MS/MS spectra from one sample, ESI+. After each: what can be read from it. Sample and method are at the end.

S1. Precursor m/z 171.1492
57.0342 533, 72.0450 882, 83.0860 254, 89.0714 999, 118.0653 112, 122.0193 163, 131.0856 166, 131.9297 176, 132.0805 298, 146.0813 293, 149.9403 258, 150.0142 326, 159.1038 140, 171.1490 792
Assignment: C9H19N2O+; most likely C9H18N2O as [M+H]+. No structure assigned. (p = 0.72). Eluted at 8.8 min.
Peak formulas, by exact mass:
171.1490 precursor
89.0714 C3H9N2O+ loss of C6H10
83.0860 C6H11+ loss of C3H8N2O
72.0450 C3H6NO+ loss of C6H13N
57.0342 C3H5O+

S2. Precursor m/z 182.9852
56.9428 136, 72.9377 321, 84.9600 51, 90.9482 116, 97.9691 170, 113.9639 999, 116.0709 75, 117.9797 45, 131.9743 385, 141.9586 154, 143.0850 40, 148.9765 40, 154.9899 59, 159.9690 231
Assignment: Reads as inorganic or metal-containing ion. (p = 0.80). Eluted at 8.8 min.

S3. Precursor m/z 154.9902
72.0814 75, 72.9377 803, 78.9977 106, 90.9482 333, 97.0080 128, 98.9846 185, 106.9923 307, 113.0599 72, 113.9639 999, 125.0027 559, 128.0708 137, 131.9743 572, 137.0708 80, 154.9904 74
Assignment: Likely iron adduct ion: FeC4H7N2O+. (p = 0.90). Eluted at 8.8 min.

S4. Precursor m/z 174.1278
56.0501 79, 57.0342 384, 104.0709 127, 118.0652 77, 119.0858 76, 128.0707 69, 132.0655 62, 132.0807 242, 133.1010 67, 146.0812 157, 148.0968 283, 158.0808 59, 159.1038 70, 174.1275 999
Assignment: Tentative composition C12H16N+. Eluted at 8.8 min.

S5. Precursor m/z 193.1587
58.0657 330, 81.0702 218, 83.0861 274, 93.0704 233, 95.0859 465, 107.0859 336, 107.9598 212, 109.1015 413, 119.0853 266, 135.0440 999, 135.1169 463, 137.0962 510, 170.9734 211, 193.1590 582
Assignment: C13H21O+; most likely C13H20O as [M+H]+. No structure assigned. (p = 0.80). Eluted at 8.8 min.
Peak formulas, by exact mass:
193.1590 precursor
137.0962 C9H13O+ loss of C4H8
135.1169 C10H15+ loss of C3H6O
119.0853 C9H11+ loss of C4H10O
109.1015 C8H13+ loss of C5H8O
107.0859 C8H11+ loss of C5H10O
95.0859 C7H11+ loss of C6H10O
93.0704 C7H9+
83.0861 C6H11+
81.0702 C6H9+

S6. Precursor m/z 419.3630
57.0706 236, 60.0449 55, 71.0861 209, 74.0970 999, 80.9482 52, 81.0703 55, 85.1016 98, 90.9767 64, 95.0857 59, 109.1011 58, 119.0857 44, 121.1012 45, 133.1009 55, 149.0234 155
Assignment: Candidate ion formulas, none certain: C26H47N2O2+, score 0.61. If right, neutral C26H46N2O2, [M+H]+. Assuming C26H47N2O2+: main product ions: 119.0857 C9H11+, 109.1011 C8H13+, 95.0857 C7H11+, 85.1016 C6H13+, 81.0703 C6H9+, 74.0970 C4H12N+, 71.0861 C5H11+, 60.0449 C2H6NO+, 57.0706 C4H9+. Eluted at 8.8 min.

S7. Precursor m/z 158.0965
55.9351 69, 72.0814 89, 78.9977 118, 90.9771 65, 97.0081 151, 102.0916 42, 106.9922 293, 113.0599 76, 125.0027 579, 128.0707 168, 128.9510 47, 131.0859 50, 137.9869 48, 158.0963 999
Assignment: Fragments with one fitting formula: 131.0859 C10H11+. Eluted at 8.8 min.

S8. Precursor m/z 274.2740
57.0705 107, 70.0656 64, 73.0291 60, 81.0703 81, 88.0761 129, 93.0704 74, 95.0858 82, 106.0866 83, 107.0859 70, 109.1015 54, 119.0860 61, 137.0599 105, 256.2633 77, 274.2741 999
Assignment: Tentative composition C16H36NO2+. (p = 0.88). Eluted at 8.8 min.
Structure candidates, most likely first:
Palmitic acid, CCCCCCCCCCCCCCCC(=O)O as [M+NH4]+ (25%)
Lauryldiethanolamine, CCCCCCCCCCCCN(CCO)CCO as [M+H]+ (6%)
Methyl pentadecanoate, CCCCCCCCCCCCCCC(=O)OC as [M+NH4]+ (5%)
something else (64%)
Peak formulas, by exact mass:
274.2741 precursor
256.2633 C16H34NO+ loss of H2O
109.1015 C8H13+
107.0859 C8H11+
106.0866 C4H12NO2+
95.0858 C7H11+
93.0704 C7H9+
88.0761 C4H10NO+
81.0703 C6H9+
73.0291 C3H5O2+
70.0656 C4H8N+
57.0705 C4H9+

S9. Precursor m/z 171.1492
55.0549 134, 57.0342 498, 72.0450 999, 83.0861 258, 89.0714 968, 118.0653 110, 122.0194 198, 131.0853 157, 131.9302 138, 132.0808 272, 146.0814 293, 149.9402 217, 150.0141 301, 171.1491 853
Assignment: C9H19N2O+; most likely C9H18N2O as [M+H]+. No structure assigned. (p = 0.72). Eluted at 8.9 min.
Peak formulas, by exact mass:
171.1491 precursor
89.0714 C3H9N2O+ loss of C6H10
83.0861 C6H11+ loss of C3H8N2O
72.0450 C3H6NO+ loss of C6H13N
57.0342 C3H5O+
55.0549 C4H7+

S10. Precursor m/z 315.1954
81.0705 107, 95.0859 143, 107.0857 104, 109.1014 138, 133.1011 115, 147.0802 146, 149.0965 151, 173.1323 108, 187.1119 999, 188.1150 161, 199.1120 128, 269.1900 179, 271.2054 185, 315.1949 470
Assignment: Likely CC(C)c1ccc2c(c1)C(=O)CC1C(C)(C(=O)O)CCCC21C or a close isomer (C20H26O3, [M+H]+). Likely class: Prenol lipids. (p = 0.73). Eluted at 8.9 min.
Structure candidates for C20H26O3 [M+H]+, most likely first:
CC(C)c1ccc2c(c1)C(=O)CC1C(C)(C(=O)O)CCCC21C (25%)
12-Oxograndiflorenic acid, C=C1CC23CCC4C(C)(C(=O)O)CCCC4(C)C2=CC(=O)C1C3 (4%)
CC(C)c1ccc2c(c1)C(=O)CC1C(C)(OC=O)CCCC21C (4%)
CC(C)c1ccc2c(c1)C(=O)CC1(C)C(C(=O)O)CCCC21C (3%)
something else (64%)
Peak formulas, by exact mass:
315.1949 precursor
271.2054 C19H27O+ loss of CO2
269.1900 C19H25O+ loss of CH2O2
199.1120 C14H15O+
187.1119 C13H15O+
173.1323 C13H17+
149.0965 C10H13O+
147.0802 C10H11O+
109.1014 C8H13+
107.0857 C8H11+
95.0859 C7H11+
81.0705 C6H9+

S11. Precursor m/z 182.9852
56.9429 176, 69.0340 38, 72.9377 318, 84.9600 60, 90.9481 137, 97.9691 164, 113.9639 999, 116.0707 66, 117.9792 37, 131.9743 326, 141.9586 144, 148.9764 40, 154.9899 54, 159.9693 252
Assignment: Reads as inorganic or metal-containing ion. (p = 0.80). Eluted at 8.9 min.

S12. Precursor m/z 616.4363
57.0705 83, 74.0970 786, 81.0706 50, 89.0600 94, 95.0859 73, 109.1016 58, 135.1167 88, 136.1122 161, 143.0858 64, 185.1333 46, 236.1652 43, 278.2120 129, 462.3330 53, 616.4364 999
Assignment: Candidate ion formulas, none certain: C40H58NO4+, score 0.57. Assuming C40H58NO4+: main product ions: 278.2120 C17H28NO2+, 236.1652 C14H22NO2+, 185.1333 C14H17+, 143.0858 C11H11+, 136.1122 C9H14N+, 135.1167 C10H15+, 109.1016 C8H13+, 95.0859 C7H11+, 81.0706 C6H9+, 74.0970 C4H12N+, 57.0705 C4H9+. Eluted at 8.9 min.

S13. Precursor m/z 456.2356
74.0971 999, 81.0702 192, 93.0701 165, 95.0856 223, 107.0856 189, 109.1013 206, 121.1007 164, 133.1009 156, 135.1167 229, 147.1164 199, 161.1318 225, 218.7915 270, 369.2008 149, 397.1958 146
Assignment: Tentative composition C24H35NNaO6+. This ion alone may not settle the call. (p = 0.80). Eluted at 8.9 min.
Peak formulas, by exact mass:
147.1164 C11H15+
135.1167 C10H15+
109.1013 C8H13+
107.0856 C8H11+
95.0856 C7H11+
93.0701 C7H9+
81.0702 C6H9+
74.0971 C4H12N+

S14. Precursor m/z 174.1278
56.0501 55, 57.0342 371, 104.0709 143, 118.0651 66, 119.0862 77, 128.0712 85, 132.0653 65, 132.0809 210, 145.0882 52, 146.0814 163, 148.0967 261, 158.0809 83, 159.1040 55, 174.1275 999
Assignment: Tentative composition C12H16N+. Eluted at 8.9 min.

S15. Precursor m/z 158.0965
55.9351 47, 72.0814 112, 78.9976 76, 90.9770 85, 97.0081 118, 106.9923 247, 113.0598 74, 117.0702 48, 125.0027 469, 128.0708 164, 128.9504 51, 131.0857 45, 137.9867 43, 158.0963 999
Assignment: Fragments with one fitting formula: 131.0857 C10H11+, 117.0702 C9H9+. Eluted at 8.9 min.

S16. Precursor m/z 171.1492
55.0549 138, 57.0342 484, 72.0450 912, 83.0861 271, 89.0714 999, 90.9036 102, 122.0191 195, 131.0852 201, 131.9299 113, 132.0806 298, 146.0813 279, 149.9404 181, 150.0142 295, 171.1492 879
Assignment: C9H19N2O+; most likely C9H18N2O as [M+H]+. No structure assigned. (p = 0.72). Eluted at 8.9 min.
Peak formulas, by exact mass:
171.1492 precursor
89.0714 C3H9N2O+ loss of C6H10
83.0861 C6H11+ loss of C3H8N2O
72.0450 C3H6NO+ loss of C6H13N
57.0342 C3H5O+
55.0549 C4H7+

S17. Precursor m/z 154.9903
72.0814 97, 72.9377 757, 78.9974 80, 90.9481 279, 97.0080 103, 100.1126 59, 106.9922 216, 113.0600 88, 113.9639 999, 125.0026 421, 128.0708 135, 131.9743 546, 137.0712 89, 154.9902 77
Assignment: Likely iron adduct ion: FeC4H7N2O+. (p = 0.90). Eluted at 9.0 min.

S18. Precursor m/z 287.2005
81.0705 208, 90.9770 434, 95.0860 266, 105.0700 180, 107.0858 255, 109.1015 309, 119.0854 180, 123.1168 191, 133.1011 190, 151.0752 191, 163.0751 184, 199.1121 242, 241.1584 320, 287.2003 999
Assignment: Ion formula C19H27O2+; adduct and structure open. (p = 0.95). Eluted at 9.0 min.
Structure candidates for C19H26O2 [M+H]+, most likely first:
CC1(C)CCCC2(C)C3CC4OC(=O)C=C4C=C3CCC12 (39%)
something else (61%)
Peak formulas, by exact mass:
287.2003 precursor
241.1584 C17H21O+ loss of C2H6O
199.1121 C14H15O+ loss of C5H12O
163.0751 C10H11O2+
151.0752 C9H11O2+
123.1168 C9H15+
119.0854 C9H11+
109.1015 C8H13+
107.0858 C8H11+
105.0700 C8H9+
95.0860 C7H11+
81.0705 C6H9+

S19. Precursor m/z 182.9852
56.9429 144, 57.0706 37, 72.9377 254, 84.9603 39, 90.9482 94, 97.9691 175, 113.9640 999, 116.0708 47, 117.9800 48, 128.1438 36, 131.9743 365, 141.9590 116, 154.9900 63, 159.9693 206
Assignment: Reads as inorganic or metal-containing ion. (p = 0.80). Eluted at 9.0 min.

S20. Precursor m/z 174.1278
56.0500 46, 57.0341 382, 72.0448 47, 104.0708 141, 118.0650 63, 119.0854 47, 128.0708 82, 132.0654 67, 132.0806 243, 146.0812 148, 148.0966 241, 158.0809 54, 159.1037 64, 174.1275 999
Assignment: Tentative composition C12H16N+. Eluted at 9.0 min.

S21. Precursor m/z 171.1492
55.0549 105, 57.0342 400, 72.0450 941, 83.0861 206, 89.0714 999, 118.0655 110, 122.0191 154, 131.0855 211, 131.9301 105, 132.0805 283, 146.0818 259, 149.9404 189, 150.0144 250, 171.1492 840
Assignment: C9H19N2O+; most likely C9H18N2O as [M+H]+. No structure assigned. (p = 0.72). Eluted at 9.0 min.
Peak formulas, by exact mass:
171.1492 precursor
89.0714 C3H9N2O+ loss of C6H10
83.0861 C6H11+ loss of C3H8N2O
72.0450 C3H6NO+ loss of C6H13N
57.0342 C3H5O+
55.0549 C4H7+

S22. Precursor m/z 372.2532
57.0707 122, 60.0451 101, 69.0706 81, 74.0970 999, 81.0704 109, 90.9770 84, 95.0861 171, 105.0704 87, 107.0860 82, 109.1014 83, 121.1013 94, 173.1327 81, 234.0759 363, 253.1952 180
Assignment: Tentative composition C23H34NO3+. (p = 0.66). Eluted at 9.0 min.
Structure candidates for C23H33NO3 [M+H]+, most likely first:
CC(=O)OC1CCC2(C)C(=CCC3C2CCC2(C)C(C(C)=NO)=CCC32)C1 (38%)
CC(=O)C12OC(C)=NC1CC1C3CC=C4CC(O)CCC4(C)C3CCC12C (10%)
CC(C=CC1=C(C)CCCC1(C)C)=CC=CC(C)=CC(=O)NC(C)C(=O)O (4%)
something else (48%)
Peak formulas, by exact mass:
253.1952 C19H25+
173.1327 C13H17+
109.1014 C8H13+
107.0860 C8H11+
105.0704 C8H9+
95.0861 C7H11+
81.0704 C6H9+
74.0970 C4H12N+
69.0706 C5H9+
60.0451 C2H6NO+
57.0707 C4H9+

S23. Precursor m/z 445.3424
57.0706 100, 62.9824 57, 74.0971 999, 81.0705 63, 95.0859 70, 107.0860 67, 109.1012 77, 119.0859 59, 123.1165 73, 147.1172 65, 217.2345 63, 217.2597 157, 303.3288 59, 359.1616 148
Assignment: Fragments with one fitting formula: 147.1172 C11H15+, 119.0859 C9H11+, 109.1012 C8H13+, 107.0860 C8H11+, 95.0859 C7H11+, 81.0705 C6H9+. Eluted at 9.1 min.

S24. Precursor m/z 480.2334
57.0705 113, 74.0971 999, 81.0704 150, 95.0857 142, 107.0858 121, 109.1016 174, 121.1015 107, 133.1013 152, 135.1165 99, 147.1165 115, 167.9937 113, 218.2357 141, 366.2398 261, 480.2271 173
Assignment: Fragments with one fitting formula: 109.1016 C8H13+, 107.0858 C8H11+, 95.0857 C7H11+, 81.0704 C6H9+, 74.0971 C4H12N+. Eluted at 9.1 min.

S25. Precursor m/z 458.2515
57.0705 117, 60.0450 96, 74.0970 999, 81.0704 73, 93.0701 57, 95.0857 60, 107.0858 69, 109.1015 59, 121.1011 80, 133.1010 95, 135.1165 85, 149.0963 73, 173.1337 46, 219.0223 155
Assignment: Fragments with one fitting formula: 149.0963 C10H13O+, 109.1015 C8H13+, 107.0858 C8H11+, 95.0857 C7H11+, 93.0701 C7H9+, 81.0704 C6H9+, 74.0970 C4H12N+, 60.0450 C2H6NO+. Eluted at 9.1 min.

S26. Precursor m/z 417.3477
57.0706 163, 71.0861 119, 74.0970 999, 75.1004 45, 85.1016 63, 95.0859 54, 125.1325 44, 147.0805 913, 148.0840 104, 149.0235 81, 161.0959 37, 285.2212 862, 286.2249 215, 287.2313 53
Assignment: Candidate ion formulas, none certain: C26H45N2O2+, score 0.69. If right, neutral C26H44N2O2, [M+H]+. Assuming C26H45N2O2+: fragment formulas: 285.2212 C20H29O+, 147.0805 C10H11O+, 125.1325 C9H17+, 95.0859 C7H11+, 85.1016 C6H13+, 74.0970 C4H12N+, 71.0861 C5H11+, 57.0706 C4H9+. Eluted at 9.1 min.

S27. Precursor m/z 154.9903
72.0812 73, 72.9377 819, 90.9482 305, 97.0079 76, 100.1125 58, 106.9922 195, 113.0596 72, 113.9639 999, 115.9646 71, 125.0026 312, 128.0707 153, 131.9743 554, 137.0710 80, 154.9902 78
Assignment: Likely iron adduct ion: FeC4H7N2O+. (p = 0.90). Eluted at 9.1 min.

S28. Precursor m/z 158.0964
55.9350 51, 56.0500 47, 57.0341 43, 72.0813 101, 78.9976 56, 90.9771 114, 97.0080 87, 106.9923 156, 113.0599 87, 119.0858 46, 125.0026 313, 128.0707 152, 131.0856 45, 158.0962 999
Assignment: Precursor loses HCN to 131.0856. Fragments with one fitting formula: 131.0856 C10H11+, 56.0500 C3H6N+. Eluted at 9.1 min.

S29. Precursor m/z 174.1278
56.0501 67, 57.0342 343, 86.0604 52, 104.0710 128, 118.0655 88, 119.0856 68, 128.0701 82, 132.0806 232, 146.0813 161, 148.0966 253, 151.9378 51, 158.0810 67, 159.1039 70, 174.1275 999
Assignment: Tentative composition C12H16N+. Eluted at 9.1 min.

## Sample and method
Source given for the study: environmental samples
Instrument: Q Exactive HF
Preparation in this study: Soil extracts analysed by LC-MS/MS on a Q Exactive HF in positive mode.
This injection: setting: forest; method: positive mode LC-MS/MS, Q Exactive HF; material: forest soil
Study: Tuebingen Forest Soil Meta-Metabolome
